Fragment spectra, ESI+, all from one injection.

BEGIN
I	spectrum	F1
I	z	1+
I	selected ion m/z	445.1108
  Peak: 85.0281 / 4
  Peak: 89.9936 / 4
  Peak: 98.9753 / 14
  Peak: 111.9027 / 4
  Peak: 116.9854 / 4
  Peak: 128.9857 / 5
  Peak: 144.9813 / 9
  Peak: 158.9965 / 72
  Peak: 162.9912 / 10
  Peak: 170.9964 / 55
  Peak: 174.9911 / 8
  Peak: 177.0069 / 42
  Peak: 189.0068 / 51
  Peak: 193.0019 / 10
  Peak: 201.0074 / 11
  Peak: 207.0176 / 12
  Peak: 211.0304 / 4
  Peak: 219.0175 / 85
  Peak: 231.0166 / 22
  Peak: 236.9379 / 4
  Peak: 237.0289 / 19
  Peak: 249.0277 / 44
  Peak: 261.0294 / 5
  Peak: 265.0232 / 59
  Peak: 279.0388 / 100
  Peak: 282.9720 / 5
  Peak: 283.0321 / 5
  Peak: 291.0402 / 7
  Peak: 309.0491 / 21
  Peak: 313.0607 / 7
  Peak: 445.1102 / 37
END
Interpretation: Likely metal adduct ion. Confidence 0.57. Elutes at 18 s.

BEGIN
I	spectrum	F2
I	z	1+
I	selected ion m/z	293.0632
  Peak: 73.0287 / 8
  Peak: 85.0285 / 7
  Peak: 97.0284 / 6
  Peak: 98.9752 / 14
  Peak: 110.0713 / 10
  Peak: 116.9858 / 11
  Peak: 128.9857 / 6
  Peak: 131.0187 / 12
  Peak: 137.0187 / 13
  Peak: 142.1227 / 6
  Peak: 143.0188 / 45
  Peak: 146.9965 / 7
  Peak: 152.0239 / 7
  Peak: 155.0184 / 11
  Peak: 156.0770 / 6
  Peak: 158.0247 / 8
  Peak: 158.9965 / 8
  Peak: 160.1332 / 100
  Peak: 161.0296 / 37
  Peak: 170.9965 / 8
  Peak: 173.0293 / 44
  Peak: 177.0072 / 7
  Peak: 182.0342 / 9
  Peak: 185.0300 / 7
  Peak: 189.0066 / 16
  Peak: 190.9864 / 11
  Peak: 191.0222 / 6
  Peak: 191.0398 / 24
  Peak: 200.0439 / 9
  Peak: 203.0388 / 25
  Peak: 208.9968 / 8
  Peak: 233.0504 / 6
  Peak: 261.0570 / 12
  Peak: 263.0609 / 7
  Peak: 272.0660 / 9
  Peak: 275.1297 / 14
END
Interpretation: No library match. No formula scored well. Low-mass fragments fit 156.0770 C6H10N3O2+, 110.0713 C5H8N3+, 97.0284 C5H5O2+, 85.0285 C4H5O2+, 73.0287 C3H5O2+. Elutes at 19 s.

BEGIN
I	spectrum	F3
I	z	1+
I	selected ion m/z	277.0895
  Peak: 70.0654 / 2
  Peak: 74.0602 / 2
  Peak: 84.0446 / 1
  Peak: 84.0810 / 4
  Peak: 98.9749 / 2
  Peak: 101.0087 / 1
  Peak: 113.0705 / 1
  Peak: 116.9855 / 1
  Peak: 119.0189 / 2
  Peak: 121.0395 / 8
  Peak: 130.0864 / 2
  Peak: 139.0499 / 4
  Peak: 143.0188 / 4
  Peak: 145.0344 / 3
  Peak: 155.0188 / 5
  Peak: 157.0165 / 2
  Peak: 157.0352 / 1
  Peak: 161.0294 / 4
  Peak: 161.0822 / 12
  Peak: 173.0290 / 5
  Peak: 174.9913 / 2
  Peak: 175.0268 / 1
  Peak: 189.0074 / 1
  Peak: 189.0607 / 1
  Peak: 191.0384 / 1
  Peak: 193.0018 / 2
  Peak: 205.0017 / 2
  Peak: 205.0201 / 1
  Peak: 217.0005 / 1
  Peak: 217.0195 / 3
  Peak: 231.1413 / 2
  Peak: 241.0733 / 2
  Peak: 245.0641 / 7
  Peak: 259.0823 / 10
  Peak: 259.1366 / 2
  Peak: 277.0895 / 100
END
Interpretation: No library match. No formula scored well. Losses from the precursor: CH4O to 245.0641. Low-mass fragments fit 161.0822 C8H9N4+, 139.0499 C6H7N2O2+, 130.0864 C6H12NO2+, 113.0705 C5H9N2O+, 84.0810 C5H10N+, 84.0446 C4H6NO+, 74.0602 C3H8NO+, 70.0654 C4H8N+. Elutes at 20 s.

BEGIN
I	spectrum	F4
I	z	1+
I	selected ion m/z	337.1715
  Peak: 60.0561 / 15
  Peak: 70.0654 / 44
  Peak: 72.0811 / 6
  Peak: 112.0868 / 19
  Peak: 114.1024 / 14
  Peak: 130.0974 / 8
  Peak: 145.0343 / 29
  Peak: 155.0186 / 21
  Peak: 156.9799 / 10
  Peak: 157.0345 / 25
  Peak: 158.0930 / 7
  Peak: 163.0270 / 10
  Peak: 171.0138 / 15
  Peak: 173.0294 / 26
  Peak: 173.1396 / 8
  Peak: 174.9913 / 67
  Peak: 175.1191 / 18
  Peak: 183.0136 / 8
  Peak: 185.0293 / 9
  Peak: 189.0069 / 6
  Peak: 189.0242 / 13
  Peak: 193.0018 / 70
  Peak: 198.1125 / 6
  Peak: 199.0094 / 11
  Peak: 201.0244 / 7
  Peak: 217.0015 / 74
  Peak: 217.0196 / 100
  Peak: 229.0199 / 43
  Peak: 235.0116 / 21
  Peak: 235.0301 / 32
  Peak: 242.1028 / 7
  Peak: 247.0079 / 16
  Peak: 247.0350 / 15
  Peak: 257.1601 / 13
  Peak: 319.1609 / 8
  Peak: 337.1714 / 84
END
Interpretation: Likely calcium adduct ion: CaC14H33O4S+. Confidence 0.54. Elutes at 21 s.

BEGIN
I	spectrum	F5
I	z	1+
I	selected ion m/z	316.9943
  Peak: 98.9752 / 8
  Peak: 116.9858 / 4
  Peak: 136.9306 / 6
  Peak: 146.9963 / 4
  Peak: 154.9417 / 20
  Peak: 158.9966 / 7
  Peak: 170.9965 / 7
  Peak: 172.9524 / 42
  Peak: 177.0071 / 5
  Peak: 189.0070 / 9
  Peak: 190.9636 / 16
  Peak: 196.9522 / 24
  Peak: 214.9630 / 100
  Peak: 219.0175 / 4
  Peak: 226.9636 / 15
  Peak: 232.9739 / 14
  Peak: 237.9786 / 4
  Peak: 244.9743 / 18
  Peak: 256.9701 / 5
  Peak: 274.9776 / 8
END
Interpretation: Likely inorganic or metal-containing ion. Confidence 0.80. Elutes at 22 s.

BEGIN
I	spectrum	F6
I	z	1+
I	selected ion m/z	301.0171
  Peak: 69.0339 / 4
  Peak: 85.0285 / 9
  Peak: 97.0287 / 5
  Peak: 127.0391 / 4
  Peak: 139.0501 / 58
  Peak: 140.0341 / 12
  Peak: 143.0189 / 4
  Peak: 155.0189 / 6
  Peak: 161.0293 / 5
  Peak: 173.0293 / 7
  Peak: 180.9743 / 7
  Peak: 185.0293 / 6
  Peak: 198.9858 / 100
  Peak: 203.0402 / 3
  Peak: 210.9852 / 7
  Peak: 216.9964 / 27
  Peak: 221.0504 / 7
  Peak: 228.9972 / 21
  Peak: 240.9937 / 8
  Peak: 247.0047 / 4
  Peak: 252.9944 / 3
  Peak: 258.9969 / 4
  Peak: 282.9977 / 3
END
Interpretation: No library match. No formula scored well. Low-mass fragments fit 85.0285 C4H5O2+. Elutes at 22 s.

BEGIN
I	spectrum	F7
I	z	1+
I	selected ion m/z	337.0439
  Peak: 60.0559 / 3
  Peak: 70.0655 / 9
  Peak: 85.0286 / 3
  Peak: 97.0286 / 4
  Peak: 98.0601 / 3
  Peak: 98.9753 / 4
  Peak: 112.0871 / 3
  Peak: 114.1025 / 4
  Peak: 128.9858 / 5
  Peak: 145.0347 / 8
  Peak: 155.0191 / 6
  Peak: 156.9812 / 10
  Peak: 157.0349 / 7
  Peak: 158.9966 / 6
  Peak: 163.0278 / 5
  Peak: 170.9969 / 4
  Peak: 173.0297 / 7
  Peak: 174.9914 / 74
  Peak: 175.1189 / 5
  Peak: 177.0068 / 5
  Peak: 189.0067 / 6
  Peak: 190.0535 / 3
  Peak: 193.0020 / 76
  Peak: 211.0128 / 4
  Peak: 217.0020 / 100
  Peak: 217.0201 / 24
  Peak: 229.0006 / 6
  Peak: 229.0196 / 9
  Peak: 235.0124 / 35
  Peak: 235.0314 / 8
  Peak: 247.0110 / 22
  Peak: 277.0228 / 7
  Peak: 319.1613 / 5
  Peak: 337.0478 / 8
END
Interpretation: Likely metal adduct ion. Confidence 0.84. Elutes at 23 s.

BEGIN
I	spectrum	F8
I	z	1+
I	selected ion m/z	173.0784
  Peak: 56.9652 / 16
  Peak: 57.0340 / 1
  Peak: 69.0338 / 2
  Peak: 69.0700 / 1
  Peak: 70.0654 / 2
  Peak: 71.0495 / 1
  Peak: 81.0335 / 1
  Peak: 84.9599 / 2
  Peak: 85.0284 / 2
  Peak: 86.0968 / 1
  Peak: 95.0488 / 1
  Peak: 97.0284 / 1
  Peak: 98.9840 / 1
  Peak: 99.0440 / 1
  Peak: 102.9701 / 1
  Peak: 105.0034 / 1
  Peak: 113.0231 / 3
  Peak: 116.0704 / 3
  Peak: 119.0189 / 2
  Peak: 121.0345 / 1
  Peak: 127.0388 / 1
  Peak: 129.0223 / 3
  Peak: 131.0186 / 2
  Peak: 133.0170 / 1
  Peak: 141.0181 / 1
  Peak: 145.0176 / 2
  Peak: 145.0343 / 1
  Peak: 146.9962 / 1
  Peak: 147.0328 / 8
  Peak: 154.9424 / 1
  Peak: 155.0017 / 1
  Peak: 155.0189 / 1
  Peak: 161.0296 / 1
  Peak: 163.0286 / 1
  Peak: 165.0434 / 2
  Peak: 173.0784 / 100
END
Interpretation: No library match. No formula scored well. Low-mass fragments fit 116.0704 C5H10NO2+, 113.0231 C5H5O3+, 99.0440 C5H7O2+, 97.0284 C5H5O2+, 70.0654 C4H8N+. Elutes at 24 s.

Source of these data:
Sample origin: Homo sapiens
MS platform: Q Exactive
Sample: clinical group: Staphylococcus aureus device infection; treatment: bacteriophage therapy with antibiotics; material: nasal cavity swab; method: C18 reverse phase, positive ESI, Q Exactive; extract: ethanol-water (1:1); time: day 32
Data set: Bacteriophage
MassIVE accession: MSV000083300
